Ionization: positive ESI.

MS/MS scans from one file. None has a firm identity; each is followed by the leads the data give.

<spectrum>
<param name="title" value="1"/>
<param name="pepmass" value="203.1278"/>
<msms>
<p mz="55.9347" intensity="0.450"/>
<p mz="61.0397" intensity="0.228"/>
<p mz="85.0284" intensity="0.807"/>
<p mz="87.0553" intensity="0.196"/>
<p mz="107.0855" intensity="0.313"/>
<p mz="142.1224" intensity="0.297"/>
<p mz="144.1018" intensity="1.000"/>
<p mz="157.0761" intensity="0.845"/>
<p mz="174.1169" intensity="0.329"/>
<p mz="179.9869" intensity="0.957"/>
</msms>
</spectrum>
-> Best ion formula, uncertain: C10H19O4+. Some main peaks are unassigned, so the spectrum may be mixed.

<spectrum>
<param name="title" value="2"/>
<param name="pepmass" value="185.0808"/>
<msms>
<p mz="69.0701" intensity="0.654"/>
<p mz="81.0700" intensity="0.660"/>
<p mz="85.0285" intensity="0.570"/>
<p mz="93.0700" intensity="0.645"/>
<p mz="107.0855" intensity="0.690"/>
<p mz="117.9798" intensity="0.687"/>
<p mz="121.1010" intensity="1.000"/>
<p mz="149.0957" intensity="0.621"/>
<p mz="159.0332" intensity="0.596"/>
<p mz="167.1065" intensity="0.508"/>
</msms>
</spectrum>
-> Low-mass fragments fit 107.0855 C8H11+, 93.0700 C7H9+, 85.0285 C4H5O2+, 81.0700 C6H9+, 69.0701 C5H9+.

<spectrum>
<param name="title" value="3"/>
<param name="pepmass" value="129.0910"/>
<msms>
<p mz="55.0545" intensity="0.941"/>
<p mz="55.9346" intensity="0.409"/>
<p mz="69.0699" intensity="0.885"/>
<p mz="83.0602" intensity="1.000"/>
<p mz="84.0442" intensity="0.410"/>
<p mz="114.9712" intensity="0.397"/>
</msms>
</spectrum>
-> Composition C7H13O2+; not identified further.

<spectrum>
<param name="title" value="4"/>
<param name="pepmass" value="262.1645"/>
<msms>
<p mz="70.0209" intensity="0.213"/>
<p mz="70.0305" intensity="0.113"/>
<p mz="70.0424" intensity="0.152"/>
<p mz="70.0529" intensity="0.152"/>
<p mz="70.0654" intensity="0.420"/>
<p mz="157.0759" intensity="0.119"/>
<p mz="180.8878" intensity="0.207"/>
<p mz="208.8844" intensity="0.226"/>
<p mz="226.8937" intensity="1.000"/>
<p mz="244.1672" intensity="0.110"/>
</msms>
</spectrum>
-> Best ion formula, uncertain: C13H20N5O+. This spectrum alone may not be enough to confirm it. Some main peaks are unassigned, so the spectrum may be mixed.

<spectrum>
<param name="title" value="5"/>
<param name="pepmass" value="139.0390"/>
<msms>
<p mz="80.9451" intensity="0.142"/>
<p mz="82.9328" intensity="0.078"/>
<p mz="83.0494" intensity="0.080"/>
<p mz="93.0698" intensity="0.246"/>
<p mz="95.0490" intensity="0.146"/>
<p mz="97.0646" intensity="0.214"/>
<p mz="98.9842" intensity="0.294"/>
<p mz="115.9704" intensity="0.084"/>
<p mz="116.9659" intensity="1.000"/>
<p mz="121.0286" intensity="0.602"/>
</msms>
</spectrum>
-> Ion C7H7O3+, likely [M+H]+ of C7H6O3; structure open. Some main peaks are unassigned, so the spectrum may be mixed.

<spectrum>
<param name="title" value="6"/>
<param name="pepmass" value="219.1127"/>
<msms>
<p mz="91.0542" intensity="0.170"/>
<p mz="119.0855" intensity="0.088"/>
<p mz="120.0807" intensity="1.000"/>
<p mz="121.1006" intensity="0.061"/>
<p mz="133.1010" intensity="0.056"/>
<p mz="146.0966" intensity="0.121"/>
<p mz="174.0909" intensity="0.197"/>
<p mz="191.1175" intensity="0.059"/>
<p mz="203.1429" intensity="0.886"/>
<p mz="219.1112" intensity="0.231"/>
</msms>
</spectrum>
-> Ion C12H15N2O2+, likely [M+H]+ of C12H14N2O2; structure open. Confidence 0.71.
Peak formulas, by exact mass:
219.1112 = C12H15N2O2+ precursor
191.1175 = C11H15N2O+ (CO lost)
174.0909 = C11H12NO+ (CH3NO lost)
146.0966 = C10H12N+ (C2H3NO2 lost)
133.1010 = C10H13+ (C2H2N2O2 lost)
121.1006 = C9H13+ (C3H2N2O2 lost)
120.0807 = C8H10N+ (C4H5NO2 lost)
119.0855 = C9H11+
91.0542 = C7H7+

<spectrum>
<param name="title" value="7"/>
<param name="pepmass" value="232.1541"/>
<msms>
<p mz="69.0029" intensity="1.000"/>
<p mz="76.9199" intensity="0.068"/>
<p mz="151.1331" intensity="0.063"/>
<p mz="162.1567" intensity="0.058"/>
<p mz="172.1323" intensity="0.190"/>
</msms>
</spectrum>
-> Best ion formula, uncertain: C11H22NO4+. Some main peaks are unassigned, so the spectrum may be mixed.

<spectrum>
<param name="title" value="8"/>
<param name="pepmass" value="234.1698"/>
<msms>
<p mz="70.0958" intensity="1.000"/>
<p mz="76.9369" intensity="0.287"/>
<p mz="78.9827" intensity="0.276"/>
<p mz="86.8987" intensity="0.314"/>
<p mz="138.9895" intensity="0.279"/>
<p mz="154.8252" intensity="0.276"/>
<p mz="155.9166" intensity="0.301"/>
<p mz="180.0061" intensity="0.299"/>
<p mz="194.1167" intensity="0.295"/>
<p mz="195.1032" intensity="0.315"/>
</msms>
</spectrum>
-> Best ion formula, uncertain: C11H24NO4+.

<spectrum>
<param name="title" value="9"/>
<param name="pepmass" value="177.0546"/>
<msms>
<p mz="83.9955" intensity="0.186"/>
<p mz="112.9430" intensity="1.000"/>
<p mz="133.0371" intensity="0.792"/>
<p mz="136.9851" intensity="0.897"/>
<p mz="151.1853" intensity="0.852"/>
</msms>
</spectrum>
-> Best ion formula, uncertain: C10H9O3+. Some main peaks are unassigned, so the spectrum may be mixed.

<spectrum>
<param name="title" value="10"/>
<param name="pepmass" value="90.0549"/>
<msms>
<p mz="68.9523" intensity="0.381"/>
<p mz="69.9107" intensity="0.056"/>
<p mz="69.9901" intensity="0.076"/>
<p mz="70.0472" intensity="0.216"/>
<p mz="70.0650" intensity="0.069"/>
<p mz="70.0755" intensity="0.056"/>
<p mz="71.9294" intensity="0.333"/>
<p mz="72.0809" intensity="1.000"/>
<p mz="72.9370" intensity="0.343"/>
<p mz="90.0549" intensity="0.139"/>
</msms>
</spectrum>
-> Composition C3H8NO2+; not identified further. Some main peaks are unassigned, so the spectrum may be mixed.

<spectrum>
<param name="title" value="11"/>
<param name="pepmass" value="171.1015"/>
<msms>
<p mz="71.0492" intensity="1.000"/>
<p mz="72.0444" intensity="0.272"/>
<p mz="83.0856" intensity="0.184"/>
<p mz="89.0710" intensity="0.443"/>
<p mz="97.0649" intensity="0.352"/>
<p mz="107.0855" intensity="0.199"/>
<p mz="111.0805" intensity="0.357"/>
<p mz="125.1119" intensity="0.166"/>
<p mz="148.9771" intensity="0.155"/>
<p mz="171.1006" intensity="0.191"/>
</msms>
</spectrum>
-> Ion C9H15O3+, likely [M+H]+ of C9H14O3; structure open. Confidence 0.83.
Peak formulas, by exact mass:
171.1006 = C9H15O3+ precursor
111.0805 = C7H11O+ (C2H4O2 lost)
107.0855 = C8H11+ (CH2O2 + H2O lost)
97.0649 = C6H9O+ (C3H6O2 lost)
83.0856 = C6H11+ (C3H4O3 lost)
71.0492 = C4H7O+

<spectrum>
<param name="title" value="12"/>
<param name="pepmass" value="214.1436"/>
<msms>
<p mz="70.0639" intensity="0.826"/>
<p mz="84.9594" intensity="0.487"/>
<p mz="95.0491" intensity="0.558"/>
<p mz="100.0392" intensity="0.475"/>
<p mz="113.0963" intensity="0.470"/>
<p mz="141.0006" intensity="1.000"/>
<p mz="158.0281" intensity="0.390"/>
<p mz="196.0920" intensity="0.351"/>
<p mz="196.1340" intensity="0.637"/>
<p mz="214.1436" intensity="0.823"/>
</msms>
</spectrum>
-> Composition C11H20NO3+; not identified further. Confidence 0.92.
Peak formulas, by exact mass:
214.1436 = C11H20NO3+ precursor
196.1340 = C11H18NO2+ (H2O lost)
113.0963 = C7H13O+
100.0392 = C4H6NO2+
95.0491 = C6H7O+

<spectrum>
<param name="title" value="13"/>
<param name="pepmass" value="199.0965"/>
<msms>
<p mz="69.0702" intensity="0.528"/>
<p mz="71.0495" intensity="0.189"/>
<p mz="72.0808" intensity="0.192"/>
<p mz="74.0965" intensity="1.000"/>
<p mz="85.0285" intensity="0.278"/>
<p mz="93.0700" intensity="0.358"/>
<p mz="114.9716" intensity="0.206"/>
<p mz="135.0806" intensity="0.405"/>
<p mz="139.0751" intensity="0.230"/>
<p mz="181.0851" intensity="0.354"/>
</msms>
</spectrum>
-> Ion C10H15O4+, likely [M+H]+ of C10H14O4; structure open. Confidence 0.74.
Peak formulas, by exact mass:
181.0851 = C10H13O3+ (H2O lost)
139.0751 = C8H11O2+ (C2H4O2 lost)
135.0806 = C9H11O+ (CH2O2 + H2O lost)
93.0700 = C7H9+
85.0285 = C4H5O2+
71.0495 = C4H7O+
69.0702 = C5H9+

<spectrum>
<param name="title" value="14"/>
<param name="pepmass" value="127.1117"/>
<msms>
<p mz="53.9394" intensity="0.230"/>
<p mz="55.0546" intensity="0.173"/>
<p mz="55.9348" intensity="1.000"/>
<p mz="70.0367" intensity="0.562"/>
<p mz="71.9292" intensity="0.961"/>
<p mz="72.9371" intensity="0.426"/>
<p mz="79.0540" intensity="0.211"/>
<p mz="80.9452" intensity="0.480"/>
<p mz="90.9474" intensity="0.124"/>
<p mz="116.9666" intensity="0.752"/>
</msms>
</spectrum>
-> Ion C8H15O+, likely [M+H]+ of C8H14O; structure open. Some main peaks are unassigned, so the spectrum may be mixed.

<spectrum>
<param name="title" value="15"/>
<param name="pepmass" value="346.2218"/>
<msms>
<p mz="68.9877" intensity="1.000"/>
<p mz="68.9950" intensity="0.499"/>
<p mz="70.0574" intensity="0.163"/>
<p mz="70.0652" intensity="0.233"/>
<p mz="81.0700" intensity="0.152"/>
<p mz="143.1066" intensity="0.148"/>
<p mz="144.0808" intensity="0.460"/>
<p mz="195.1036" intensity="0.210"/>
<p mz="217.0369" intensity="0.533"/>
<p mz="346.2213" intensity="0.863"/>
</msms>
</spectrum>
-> Best ion formula, uncertain: C17H32NO6+. This spectrum alone may not be enough to confirm it. Some main peaks are unassigned, so the spectrum may be mixed.

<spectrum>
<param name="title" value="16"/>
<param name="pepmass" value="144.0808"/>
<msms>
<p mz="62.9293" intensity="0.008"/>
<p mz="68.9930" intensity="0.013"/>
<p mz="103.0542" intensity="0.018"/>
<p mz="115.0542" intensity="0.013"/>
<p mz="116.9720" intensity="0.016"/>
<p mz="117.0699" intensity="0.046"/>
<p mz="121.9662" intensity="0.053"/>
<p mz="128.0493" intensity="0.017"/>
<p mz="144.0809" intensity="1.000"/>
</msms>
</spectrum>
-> Composition C10H10N+; not identified further. Confidence 1.00.
Peak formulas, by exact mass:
144.0809 = C10H10N+ precursor
128.0493 = C9H6N+ (CH4 lost)
117.0699 = C9H9+ (HCN lost)
115.0542 = C9H7+ (CH3N lost)
103.0542 = C8H7+ (C2H3N lost)

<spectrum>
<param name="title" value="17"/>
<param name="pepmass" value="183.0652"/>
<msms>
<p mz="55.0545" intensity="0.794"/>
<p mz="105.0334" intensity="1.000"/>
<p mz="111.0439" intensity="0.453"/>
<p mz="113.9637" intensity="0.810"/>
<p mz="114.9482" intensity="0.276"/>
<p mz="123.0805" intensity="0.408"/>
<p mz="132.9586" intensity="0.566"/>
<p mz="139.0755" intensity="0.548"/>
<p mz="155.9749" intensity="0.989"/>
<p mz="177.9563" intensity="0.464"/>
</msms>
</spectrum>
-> Best ion formula, uncertain: C9H11O4+.

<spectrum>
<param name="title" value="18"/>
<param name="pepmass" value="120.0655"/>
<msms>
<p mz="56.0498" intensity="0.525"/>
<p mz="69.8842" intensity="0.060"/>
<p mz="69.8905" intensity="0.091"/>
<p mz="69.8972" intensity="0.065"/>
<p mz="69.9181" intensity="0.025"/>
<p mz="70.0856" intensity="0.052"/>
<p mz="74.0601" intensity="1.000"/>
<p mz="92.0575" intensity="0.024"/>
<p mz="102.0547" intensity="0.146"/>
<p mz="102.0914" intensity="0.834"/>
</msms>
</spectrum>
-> Best ion formula, uncertain: C4H10NO3+. This spectrum alone may not be enough to confirm it. Confidence 0.70.
Ranked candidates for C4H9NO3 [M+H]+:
threonine, CC(O)C(N)C(=O)O 0.51
not listed 0.49
Peak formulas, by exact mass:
102.0547 = C4H8NO2+ (H2O lost)
74.0601 = C3H8NO+ (CH2O2 lost)
56.0498 = C3H6N+ (CH2O2 + H2O lost)

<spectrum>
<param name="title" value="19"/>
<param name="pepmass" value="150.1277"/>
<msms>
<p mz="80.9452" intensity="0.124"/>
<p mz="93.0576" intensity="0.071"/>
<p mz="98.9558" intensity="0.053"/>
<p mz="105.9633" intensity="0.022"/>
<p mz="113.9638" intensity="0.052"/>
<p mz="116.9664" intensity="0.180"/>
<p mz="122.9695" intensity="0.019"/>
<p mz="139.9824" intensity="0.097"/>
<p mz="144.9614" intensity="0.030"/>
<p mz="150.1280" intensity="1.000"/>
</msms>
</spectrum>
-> Best ion formula, uncertain: C10H16N+.

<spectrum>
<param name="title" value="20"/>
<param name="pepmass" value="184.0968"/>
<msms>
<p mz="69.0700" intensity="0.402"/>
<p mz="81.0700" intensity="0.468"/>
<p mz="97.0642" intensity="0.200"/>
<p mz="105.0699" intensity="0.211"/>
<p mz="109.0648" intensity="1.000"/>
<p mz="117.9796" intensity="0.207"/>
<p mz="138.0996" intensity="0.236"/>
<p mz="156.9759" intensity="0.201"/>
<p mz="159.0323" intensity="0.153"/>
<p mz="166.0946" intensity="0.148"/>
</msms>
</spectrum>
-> Ion C9H14NO3+, likely [M+H]+ of C9H13NO3; structure open. Confidence 0.82.
Peak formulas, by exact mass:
109.0648 = C7H9O+ (C2H5NO2 lost)
105.0699 = C8H9+ (CH5NO3 lost)
97.0642 = C6H9O+ (C3H5NO2 lost)
81.0700 = C6H9+
69.0700 = C5H9+

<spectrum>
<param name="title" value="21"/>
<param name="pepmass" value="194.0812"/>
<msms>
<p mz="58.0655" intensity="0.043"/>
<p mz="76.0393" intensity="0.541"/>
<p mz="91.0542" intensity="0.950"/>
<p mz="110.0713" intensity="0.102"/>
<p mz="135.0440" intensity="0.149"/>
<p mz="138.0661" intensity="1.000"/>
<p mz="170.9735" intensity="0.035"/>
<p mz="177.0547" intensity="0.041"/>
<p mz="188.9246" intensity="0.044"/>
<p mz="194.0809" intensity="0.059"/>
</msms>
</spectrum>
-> [M+H]+ of C10H11NO3, probably Phenylacetylglycine, O=C(O)CNC(=O)Cc1ccccc1. Class: Carboxylic acids and derivatives. Confidence 0.86.
Ranked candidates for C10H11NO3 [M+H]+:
Phenylacetylglycine, O=C(O)CNC(=O)Cc1ccccc1 0.86
not listed 0.14
Peak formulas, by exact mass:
194.0809 = C10H12NO3+ precursor
177.0547 = C10H9O3+ (NH3 lost)
135.0440 = C8H7O2+ (C2H5NO lost)
91.0542 = C7H7+ benzyl/tropylium
76.0393 = C2H6NO2+
58.0655 = C3H8N+

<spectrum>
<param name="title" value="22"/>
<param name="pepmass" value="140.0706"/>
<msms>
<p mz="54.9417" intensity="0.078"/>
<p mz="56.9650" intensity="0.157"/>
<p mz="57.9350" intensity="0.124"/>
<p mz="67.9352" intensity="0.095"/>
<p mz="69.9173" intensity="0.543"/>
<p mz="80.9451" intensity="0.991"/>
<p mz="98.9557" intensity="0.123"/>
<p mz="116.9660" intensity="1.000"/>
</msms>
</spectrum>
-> Reads as inorganic or metal-containing ion. Confidence 0.80.

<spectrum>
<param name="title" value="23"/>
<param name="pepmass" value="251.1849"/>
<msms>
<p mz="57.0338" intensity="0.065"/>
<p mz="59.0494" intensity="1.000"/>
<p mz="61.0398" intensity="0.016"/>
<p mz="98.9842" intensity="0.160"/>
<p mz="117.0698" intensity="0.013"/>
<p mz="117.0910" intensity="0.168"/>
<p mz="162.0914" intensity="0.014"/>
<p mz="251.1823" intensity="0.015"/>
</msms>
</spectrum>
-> Tentatively Tetrapropylene glycol, CC(O)COC(C)COC(C)COC(C)CO (C12H26O5, [M+H]+). Class: Organooxygen compounds. Confidence 0.53.
Ranked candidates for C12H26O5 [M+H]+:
Tetrapropylene glycol, CC(O)COC(C)COC(C)COC(C)CO 0.53
CC(O)COCC(C)OC(C)COCC(C)O 0.07
1-[2-[2-(2-hydroxypropoxy)propoxy]propoxy]propan-2-ol, CC(O)COCC(C)OCC(C)OCC(C)O 0.06
3-[3-[3-(3-hydroxypropoxy)propoxy]propoxy]propan-1-ol, OCCCOCCCOCCCOCCCO 0.04
not listed 0.30
Peak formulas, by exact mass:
251.1823 = C12H27O5+ precursor
117.0910 = C6H13O2+
59.0494 = C3H7O+
57.0338 = C3H5O+

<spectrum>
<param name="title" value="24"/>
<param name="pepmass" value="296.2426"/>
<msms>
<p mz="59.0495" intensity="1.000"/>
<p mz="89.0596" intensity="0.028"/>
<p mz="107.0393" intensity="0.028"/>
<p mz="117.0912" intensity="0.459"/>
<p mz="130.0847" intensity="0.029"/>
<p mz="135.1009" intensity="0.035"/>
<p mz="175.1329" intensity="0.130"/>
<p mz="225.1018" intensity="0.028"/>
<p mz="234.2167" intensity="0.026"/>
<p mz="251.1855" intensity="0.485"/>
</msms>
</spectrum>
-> Ion C14H34NO5+, likely [M+NH4]+ of C14H30O5; structure open. Confidence 0.71.
Ranked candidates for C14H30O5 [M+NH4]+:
CCOCC(C)OCC(C)OCC(C)OCC(C)O 0.27
2-[2-[2-(2-ethoxypropoxy)propoxy]propoxy]propan-1-ol, CCOC(C)COC(C)COC(C)COC(C)CO 0.08
CCOCCCOCCCOCCCOCCCO (in silico) 0.03
not listed 0.62
Peak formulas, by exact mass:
251.1855 = C12H27O5+ (C2H7N lost)
117.0912 = C6H13O2+
59.0495 = C3H7O+

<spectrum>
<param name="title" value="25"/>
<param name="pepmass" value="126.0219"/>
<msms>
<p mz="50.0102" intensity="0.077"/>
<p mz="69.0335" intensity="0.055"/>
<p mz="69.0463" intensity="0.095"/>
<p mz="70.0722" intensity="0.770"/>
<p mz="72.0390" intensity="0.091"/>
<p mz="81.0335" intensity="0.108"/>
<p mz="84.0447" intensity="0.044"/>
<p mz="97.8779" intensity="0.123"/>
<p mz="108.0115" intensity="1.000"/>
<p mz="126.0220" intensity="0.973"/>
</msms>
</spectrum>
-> Tentatively Taurine, NCCS(=O)(=O)O (C2H7NO3S, [M+H]+).

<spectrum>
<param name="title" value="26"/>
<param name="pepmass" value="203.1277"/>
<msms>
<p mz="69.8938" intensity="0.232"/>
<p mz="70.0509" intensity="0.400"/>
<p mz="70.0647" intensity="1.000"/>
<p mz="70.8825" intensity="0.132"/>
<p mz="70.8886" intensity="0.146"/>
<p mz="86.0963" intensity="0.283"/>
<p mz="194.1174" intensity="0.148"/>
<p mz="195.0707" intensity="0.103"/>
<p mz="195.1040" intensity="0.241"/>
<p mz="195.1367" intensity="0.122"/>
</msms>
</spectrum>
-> Low-mass fragments fit 86.0963 C5H12N+, 70.0647 C4H8N+. Possible markers: 86.0963 (leucine or isoleucine immonium), 70.0647 (proline immonium).

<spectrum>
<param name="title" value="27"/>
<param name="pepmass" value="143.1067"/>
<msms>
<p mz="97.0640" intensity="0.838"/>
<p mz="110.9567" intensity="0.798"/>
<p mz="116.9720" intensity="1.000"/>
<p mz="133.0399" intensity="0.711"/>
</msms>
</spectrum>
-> Ion C8H15O2+, likely [M+H]+ of C8H14O2; structure open. Some main peaks are unassigned, so the spectrum may be mixed.

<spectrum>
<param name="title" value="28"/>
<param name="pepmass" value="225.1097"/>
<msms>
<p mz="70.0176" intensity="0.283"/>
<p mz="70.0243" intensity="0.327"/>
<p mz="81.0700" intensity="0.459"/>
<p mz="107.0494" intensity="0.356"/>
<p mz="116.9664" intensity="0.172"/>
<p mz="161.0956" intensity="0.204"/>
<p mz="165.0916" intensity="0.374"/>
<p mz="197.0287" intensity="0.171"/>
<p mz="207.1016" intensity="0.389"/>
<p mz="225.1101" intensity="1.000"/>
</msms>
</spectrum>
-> Best ion formula, uncertain: C10H18NaO4+. Confidence 0.54.
Peak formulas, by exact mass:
225.1101 = C10H18NaO4+ precursor
165.0916 = C10H13O2+ (H5NaO2 lost)
107.0494 = C7H7O+
81.0700 = C6H9+

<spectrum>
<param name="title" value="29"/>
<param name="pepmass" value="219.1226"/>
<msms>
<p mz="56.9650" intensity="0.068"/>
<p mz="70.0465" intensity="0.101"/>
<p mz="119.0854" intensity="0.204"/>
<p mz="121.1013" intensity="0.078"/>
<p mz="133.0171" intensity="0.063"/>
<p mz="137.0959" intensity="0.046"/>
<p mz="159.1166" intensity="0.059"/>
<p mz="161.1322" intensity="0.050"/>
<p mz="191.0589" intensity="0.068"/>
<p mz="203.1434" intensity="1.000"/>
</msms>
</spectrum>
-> Best ion formula, uncertain: C10H19O5+. This spectrum alone may not be enough to confirm it. Some main peaks are unassigned, so the spectrum may be mixed.

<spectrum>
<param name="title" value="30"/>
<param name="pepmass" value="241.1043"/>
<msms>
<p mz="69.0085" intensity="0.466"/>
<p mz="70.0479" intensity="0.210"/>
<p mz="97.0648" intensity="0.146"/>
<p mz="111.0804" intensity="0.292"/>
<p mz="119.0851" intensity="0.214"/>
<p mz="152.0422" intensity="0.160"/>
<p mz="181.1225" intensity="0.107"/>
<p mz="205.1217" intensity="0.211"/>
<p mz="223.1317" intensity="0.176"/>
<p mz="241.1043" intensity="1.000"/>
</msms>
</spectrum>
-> Low-mass fragments fit 111.0804 C7H11O+, 97.0648 C6H9O+, 69.0085 C2HN2O+.
